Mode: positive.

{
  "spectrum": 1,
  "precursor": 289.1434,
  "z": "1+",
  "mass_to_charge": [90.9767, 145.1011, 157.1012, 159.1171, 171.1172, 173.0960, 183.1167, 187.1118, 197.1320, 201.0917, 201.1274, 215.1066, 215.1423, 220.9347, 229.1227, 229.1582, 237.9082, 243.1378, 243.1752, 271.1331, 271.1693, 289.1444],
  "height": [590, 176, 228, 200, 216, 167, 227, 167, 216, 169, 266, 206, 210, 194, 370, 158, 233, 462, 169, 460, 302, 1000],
  "annotation": ["", "C11H13+ (loss of C6H8O4)", "C12H13+ (loss of C5H8O4)", "C12H15+ (loss of C5H6O4)", "C13H15+ (loss of C4H6O4)", "C12H13O+ (loss of C5H8O3)", "C14H15+ (loss of C3H6O4)", "C13H15O+ (loss of C4H6O3)", "C15H17+ (loss of C2H4O4)", "C13H13O2+ (loss of C4H8O2)", "C14H17O+ (loss of C3H4O3)", "C14H15O2+ (loss of C3H6O2)", "C15H19O+ (loss of C2H2O3)", "", "C15H17O2+ (loss of C2H4O2)", "", "", "C16H19O2+ (loss of CH2O2)", "", "C17H19O3+ (loss of H2O)", "", "C17H21O4+ precursor"]
}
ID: Composition C17H21O4+; not identified further. It comes off at 0.5 min.

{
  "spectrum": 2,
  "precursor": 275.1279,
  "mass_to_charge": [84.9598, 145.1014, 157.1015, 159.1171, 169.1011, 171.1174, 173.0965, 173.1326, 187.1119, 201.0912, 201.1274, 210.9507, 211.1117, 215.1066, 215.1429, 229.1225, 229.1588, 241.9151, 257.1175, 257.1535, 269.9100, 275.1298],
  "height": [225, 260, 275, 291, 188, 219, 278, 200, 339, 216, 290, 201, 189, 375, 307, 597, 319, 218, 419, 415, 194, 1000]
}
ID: Precursor loses H2O to 257.1175, CH2O2 to 229.1225, C2H4O2 to 215.1066, C2H2O3 to 201.1274. Small ions: 173.1326 C13H17+, 171.1174 C13H15+, 169.1011 C13H13+, 159.1171 C12H15+, 157.1015 C12H13+, 145.1014 C11H13+. It comes off at 0.6 min.

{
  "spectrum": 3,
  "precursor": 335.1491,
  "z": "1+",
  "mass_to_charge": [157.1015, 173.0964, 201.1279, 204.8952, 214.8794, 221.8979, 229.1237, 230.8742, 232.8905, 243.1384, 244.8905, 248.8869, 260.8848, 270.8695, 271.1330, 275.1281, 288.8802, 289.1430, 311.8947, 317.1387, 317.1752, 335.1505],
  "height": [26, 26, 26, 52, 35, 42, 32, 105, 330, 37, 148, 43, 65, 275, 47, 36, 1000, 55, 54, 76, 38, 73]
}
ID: Best ion formula, uncertain: C18H23O6+. Some main peaks are unassigned, so the spectrum may be mixed. It comes off at 0.6 min.

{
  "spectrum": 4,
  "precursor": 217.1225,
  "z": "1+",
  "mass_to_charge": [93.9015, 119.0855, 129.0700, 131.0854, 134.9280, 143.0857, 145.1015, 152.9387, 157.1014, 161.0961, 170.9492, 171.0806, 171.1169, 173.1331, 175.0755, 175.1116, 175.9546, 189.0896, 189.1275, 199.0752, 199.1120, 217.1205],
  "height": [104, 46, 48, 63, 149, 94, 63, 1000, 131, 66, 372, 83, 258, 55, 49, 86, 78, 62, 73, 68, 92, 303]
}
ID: Composition C14H17O2+; not identified further. Some main peaks are unassigned, so the spectrum may be mixed. It comes off at 0.6 min.

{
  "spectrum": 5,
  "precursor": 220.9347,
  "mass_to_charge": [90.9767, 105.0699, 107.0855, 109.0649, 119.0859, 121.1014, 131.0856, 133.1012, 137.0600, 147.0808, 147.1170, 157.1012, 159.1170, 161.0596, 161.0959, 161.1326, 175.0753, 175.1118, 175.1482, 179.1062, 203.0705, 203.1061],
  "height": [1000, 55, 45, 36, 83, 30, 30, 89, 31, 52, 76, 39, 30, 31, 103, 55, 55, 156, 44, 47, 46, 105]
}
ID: Likely inorganic or metal-containing ion. A better scan would help confirm this. It comes off at 0.8 min.

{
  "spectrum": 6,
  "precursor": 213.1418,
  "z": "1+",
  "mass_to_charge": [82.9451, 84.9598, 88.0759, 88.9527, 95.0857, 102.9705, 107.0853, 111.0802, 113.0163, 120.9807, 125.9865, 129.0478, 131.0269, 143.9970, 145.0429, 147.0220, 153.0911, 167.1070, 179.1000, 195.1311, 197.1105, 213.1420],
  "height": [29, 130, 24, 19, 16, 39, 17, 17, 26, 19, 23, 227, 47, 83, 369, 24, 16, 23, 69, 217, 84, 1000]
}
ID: Precursor loses H2O to 195.1311. It comes off at 5.0 min.

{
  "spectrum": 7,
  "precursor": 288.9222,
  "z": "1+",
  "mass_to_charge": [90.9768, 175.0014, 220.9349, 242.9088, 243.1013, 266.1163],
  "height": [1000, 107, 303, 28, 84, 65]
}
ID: Likely inorganic or metal-containing ion. It comes off at 5.3 min.

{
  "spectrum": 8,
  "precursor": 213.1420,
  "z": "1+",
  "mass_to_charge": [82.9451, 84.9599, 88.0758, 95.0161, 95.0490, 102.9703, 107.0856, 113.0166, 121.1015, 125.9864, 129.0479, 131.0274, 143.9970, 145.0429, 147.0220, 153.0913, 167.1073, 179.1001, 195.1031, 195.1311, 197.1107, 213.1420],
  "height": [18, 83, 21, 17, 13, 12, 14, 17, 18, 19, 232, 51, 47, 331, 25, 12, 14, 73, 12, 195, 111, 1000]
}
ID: Precursor loses H2O to 195.1311. Small ions: 121.1015 C9H13+. It comes off at 5.5 min.

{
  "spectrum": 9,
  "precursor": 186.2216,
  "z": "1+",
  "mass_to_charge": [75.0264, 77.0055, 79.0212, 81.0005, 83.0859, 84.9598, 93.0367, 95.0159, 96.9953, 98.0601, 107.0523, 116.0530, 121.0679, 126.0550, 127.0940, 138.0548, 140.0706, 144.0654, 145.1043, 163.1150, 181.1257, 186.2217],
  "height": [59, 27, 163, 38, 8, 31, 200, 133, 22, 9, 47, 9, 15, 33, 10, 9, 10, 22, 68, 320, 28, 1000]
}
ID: No annotation. It comes off at 6.3 min.

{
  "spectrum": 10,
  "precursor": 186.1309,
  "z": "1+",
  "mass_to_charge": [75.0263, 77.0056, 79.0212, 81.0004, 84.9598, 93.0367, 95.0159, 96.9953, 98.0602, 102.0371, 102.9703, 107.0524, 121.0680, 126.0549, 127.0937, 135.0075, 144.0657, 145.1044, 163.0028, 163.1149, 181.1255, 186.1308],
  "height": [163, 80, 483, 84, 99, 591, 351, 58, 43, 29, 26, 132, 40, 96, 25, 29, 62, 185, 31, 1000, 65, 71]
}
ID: Not annotated. It comes off at 6.6 min.

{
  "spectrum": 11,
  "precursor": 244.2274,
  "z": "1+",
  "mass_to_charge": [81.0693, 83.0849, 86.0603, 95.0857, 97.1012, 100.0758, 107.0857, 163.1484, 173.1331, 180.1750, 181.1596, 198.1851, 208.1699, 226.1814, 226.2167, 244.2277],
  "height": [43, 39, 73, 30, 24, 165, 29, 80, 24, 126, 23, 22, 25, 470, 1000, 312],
  "annotation": ["C6H9+ (loss of C8H21NO2)", "", "C4H8NO+ (loss of C10H22O)", "", "", "C5H10NO+ (loss of C9H20O)", "", "C12H19+ (loss of C2H11NO2)", "", "C12H22N+ (loss of C2H8O2)", "", "", "", "", "C14H28NO+ (loss of H2O)", "C14H30NO2+ precursor"]
}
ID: Ion C14H30NO2+, likely [M+H]+ of C14H29NO2; structure open. It comes off at 7.4 min.

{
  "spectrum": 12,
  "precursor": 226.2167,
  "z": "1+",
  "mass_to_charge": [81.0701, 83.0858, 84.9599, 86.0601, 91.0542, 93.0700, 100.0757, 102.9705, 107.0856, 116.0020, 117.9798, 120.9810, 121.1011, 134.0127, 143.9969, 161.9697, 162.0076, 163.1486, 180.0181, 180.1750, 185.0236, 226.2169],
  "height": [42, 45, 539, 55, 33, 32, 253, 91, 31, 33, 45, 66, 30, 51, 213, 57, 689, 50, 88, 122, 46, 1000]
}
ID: Composition C14H28NO+; not identified further. This ion alone may not settle the call. It comes off at 7.5 min.

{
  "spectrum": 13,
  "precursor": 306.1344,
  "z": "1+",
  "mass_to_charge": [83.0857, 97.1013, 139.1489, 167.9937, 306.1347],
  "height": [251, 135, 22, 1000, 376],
  "annotation": ["C6H11+", "C7H13+", "", "C7H6NS2+ (loss of C10H18)", "C17H24NS2+ precursor"]
}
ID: Best ion formula, uncertain: C17H24NS2+. It comes off at 7.5 min.

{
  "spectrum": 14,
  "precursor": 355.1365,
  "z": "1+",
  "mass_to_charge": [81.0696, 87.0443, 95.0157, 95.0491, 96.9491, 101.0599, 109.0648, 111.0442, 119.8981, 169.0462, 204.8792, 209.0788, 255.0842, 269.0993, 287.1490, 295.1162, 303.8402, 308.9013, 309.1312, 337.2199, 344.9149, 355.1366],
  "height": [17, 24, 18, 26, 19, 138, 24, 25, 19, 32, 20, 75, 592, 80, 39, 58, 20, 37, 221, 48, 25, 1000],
  "annotation": ["", "C4H7O2+", "", "C6H7O+", "", "C5H9O2+", "C7H9O+", "C6H7O2+", "", "", "", "C9H14NaO4+ (loss of C6H10O4)", "C10H16NaO6+ (loss of C5H8O2)", "C11H18NaO6+ (loss of C4H6O2)", "C14H23O6+ (loss of CHNaO2)", "C13H20NaO6+ (loss of C2H4O2)", "", "", "C14H22NaO6+ (loss of CH2O2)", "", "", "C15H24NaO8+ precursor"]
}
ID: Best ion formula, uncertain: C15H24NaO8+. It comes off at 8.3 min.

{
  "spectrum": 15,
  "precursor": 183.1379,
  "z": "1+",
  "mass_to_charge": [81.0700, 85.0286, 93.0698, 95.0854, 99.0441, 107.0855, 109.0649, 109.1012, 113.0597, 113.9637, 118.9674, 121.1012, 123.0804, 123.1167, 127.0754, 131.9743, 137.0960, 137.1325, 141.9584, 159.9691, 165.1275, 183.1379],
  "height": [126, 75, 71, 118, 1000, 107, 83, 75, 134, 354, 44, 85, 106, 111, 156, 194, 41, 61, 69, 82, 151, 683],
  "annotation": ["C6H9+ (loss of C5H10O2)", "C4H5O2+ (loss of C7H14)", "C7H9+ (loss of C4H10O2)", "C7H11+ (loss of C4H8O2)", "C5H7O2+ (loss of C6H12)", "C8H11+ (loss of C3H8O2)", "C7H9O+ (loss of C4H10O)", "C8H13+ (loss of C3H6O2)", "C6H9O2+ (loss of C5H10)", "", "", "C9H13+ (loss of C2H6O2)", "C8H11O+ (loss of C3H8O)", "C9H15+ (loss of C2H4O2)", "C7H11O2+ (loss of C4H8)", "", "C9H13O+ (loss of C2H6O)", "C10H17+ (loss of CH2O2)", "", "", "C11H17O+ (loss of H2O)", "C11H19O2+ precursor"]
}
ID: Ion C11H19O2+, likely [M+H]+ of C11H18O2; structure open. It comes off at 8.9 min.

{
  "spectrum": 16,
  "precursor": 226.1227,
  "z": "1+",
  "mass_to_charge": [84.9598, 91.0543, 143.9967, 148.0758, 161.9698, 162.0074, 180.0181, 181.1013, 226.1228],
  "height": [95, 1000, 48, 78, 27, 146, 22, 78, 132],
  "annotation": ["", "C7H7+ (loss of C8H9NO)", "", "C9H10NO+ (loss of C6H6)", "", "", "", "C14H13+ (loss of CH3NO)", "C15H16NO+ precursor"]
}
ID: Best ion formula, uncertain: C15H16NO+. It comes off at 8.9 min.

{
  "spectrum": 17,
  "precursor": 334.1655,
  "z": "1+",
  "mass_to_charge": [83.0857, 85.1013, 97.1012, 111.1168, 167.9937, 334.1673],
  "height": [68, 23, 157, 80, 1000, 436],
  "annotation": ["C6H11+", "", "C7H13+", "C8H15+", "C7H6NS2+ (loss of C12H22)", "C19H28NS2+ precursor"]
}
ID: Ion C19H28NS2+, likely [M+H]+ of C19H27NS2; structure open. It comes off at 9.2 min.

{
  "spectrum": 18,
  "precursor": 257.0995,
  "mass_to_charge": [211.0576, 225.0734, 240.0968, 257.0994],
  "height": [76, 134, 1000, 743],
  "annotation": ["C14H11S+ (loss of C2H6O)", "C15H13S+ (loss of CH4O)", "C16H16S+•", "C16H17OS+ precursor"]
}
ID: Ion C16H17OS+, likely [M+H]+ of C16H16OS; structure open. It comes off at 9.8 min.
Chance of each structure for C16H16OS [M+H]+: 3-ethyl-8-methyl-6H-benzo[c]thiochromene 5-oxide, CCc1ccc2c(c1)S(=O)Cc1cc(C)ccc1-2, p=0.04; 2,9,9-trimethylthioxanthene 10-oxide, Cc1ccc2c(c1)C(C)(C)c1ccccc1S2=O, p=0.03; CCc1ccc2c(c1)S(=O)c1cc(CC)ccc1-2 (in silico), p=0.03; something else, p=0.90

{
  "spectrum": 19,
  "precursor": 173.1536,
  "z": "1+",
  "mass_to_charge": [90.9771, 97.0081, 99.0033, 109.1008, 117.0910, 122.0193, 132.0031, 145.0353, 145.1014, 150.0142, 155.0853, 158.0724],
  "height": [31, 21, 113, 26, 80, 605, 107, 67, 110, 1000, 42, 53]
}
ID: Ion C10H21O2+, likely [M+H]+ of C10H20O2; structure open. Some main peaks are unassigned, so the spectrum may be mixed. It comes off at 9.8 min.

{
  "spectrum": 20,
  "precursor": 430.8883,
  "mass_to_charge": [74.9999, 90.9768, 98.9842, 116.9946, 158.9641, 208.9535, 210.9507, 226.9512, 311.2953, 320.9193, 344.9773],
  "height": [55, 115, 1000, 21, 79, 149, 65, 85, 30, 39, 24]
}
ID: Likely inorganic or metal-containing ion. It comes off at 10.1 min.

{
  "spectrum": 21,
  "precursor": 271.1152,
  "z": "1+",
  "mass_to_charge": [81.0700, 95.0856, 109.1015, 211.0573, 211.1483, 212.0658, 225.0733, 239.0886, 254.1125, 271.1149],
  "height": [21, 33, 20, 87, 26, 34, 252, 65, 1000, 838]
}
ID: Precursor loses C2H6O to 225.0733. Formula candidates: C17H19OS+ (88% of fragment height); C11H20NaO6+ (81% of fragment height). If C17H19OS+: fragments: 239.0886 C16H15S+, 225.0733 C15H13S+, 211.0573 C14H11S+. It comes off at 10.2 min.

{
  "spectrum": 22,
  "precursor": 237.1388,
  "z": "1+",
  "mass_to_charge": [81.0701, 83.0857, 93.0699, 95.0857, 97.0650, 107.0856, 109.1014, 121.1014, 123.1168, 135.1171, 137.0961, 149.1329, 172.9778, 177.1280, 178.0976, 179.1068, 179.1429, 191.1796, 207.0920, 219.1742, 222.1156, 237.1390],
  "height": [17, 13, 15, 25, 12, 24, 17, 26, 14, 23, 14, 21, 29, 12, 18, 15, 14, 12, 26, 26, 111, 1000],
  "annotation": ["C6H9+ (loss of C10H8N2)", "C6H11+ (loss of C10H6N2)", "C7H9+ (loss of C9H8N2)", "C7H11+ (loss of C9H6N2)", "", "C8H11+ (loss of C8H6N2)", "C8H13+ (loss of C8H4N2)", "C9H13+ (loss of C7H4N2)", "", "", "", "", "", "", "", "", "", "", "C14H11N2+ (loss of C2H6)", "", "C15H14N2+•", "C16H17N2+ precursor"]
}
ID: Best ion formula, uncertain: C16H17N2+. It comes off at 10.4 min.
Chance of each structure for C16H16N2 [M+H]+: 3,4,7,8-tetramethyl-1,10-phenanthroline, Cc1cnc2c(ccc3c(C)c(C)cnc32)c1C, p=0.31; something else, p=0.69

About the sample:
MS platform: Q Exactive
Run details: method: C18 reverse phase, Q Exactive, positive ESI; run type: blank
Title: Lab ETNP 2017 and 2018
Repository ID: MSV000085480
